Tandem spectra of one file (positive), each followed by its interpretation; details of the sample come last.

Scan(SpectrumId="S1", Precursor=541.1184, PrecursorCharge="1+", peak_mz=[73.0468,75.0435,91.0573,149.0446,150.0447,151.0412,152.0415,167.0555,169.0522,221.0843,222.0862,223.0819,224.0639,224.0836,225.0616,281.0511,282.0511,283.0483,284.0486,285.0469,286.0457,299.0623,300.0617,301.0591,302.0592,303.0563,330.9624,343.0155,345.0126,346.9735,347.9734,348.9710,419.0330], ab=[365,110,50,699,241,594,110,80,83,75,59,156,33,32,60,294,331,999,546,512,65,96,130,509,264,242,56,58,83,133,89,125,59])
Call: Small ions: 149.0446 C5H9O5+, 75.0435 C3H7O2+. No confident formula. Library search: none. Retention 12.9 min.

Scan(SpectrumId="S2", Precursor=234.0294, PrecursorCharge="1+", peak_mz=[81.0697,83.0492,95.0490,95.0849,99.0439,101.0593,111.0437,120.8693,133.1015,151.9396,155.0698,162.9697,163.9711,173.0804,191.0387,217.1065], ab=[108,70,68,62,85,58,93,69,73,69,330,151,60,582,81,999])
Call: Small ions: 155.0698 C8H11O3+, 95.0490 C6H7O+, 83.0492 C5H7O+. No confident formula. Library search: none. Retention 14.2 min.

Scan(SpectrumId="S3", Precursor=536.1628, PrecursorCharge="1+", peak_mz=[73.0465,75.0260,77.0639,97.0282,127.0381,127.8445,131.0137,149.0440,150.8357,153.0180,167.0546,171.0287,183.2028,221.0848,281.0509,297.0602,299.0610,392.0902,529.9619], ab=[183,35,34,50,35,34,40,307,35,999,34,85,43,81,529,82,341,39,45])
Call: Small ions: 171.0287 C7H7O5+, 149.0440 C5H9O5+, 97.0282 C5H5O2+. No confident formula. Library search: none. Retention 14.8 min.

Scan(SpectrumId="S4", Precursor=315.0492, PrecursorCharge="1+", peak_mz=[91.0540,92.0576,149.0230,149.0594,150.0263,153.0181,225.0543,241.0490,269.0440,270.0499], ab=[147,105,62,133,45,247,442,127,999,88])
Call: Likely formula C16H10O7 ([M+H]+, ion C16H11O7+). Retention 14.5 min.
Peak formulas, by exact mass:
269.0440 = C15H9O5+
241.0490 = C14H9O4+
225.0543 = C14H9O3+
153.0181 = C7H5O4+
149.0230 = C8H5O3+

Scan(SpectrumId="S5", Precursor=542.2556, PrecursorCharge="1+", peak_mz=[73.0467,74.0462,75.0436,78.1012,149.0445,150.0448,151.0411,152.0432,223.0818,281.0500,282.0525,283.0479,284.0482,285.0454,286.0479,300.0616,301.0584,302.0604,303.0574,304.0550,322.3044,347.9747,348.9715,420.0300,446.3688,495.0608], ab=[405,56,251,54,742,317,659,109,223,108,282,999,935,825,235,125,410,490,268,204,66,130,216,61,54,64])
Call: Small ions: 149.0445 C5H9O5+, 75.0436 C3H7O2+. No confident formula. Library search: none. Retention 12.9 min.

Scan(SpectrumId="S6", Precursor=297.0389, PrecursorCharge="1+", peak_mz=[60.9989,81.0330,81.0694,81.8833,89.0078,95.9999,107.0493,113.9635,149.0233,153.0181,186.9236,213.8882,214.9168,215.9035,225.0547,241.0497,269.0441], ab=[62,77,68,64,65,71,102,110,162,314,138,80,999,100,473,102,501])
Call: Best ion formula, uncertain: C16H9O6+. Retention 14.5 min.

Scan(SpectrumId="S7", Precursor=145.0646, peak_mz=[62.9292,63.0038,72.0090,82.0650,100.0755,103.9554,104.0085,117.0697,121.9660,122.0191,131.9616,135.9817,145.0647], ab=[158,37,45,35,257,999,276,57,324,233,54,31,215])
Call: The ion is C10H9O+. This ion alone may not settle the call. Much of the strong signal is not assigned to this ion. Retention 14.6 min.

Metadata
Listed for the study as a whole: Aspergillaceae sp., Meruliaceae sp.
Mass spectrometer: Q Exactive Plus
Run details: material: unwetted wood shavings; extract: 50/50 methanol/water
Title: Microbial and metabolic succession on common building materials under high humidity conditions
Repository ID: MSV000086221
